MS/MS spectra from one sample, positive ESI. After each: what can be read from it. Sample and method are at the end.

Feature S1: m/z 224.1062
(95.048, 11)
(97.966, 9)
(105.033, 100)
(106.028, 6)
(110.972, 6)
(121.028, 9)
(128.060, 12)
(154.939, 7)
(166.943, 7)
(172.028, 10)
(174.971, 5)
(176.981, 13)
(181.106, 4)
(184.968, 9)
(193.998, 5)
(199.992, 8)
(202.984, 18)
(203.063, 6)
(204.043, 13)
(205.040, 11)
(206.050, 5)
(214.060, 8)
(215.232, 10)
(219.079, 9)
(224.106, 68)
The ion is C15H14NO+. A better scan would help confirm this. Estimated probability 0.98. Observed at 2.5 min.
Peaks: 224.106 = precursor; 106.028 = C6H4NO+; 105.033 = C7H5O+; 95.048 = C6H7O+

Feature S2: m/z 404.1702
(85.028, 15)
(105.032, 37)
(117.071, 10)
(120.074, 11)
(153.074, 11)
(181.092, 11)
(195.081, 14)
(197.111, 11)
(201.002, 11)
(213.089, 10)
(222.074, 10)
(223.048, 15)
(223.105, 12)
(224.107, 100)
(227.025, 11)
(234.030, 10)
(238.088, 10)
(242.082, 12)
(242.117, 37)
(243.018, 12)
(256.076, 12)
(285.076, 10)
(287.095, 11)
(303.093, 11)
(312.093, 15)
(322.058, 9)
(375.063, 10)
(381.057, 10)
Ion formula probably C21H26NO7+. Estimated probability 0.84. Observed at 2.5 min.
Chance of each structure for C21H25NO7 [M+H]+: CNC(=O)c1cccc(-c2ccc(C(O)C3OC(CO)C(O)C(O)C3O)cc2)c1 9%; O=C(NCC(OC1OC(CO)C(O)C(O)C1O)c1ccccc1)c1ccccc1 8%; something else 83%
Peaks: 285.076 = C16H13O5+; 256.076 = C18H10NO+; 242.117 = C15H16NO2+; 242.082 = C14H12NO3+; 224.107 = C15H14NO+; 222.074 = C11H12NO4+; 213.089 = C14H13O2+; 201.002 = C7H5O7+; 195.081 = C14H11O+; 153.074 = C5H13O5+; 117.071 = C9H9+; 105.032 = C7H5O+; 85.028 = C4H5O2+

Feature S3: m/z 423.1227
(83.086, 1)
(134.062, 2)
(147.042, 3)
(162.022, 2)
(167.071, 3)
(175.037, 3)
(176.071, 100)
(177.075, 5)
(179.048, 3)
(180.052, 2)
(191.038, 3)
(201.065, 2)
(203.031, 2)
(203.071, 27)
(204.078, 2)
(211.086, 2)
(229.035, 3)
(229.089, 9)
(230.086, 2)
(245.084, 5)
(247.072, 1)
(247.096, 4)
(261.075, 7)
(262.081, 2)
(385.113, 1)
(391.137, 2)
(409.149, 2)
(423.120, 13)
Tentative formulas, best first: C19H23N2O7S+ (score 0.18, explains 94%). Observed at 2.5 min.

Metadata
Organism: Citrus sinensis
Instrument: maXis 4G
Preparation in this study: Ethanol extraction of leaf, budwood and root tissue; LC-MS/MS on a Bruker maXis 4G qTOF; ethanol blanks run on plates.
This injection: material: Roots; genotype: rootstock Swingle; health: Sick; disease rating: 5; setting: orchard grove; strain: Valencia scion; extract: ethanol
Dataset: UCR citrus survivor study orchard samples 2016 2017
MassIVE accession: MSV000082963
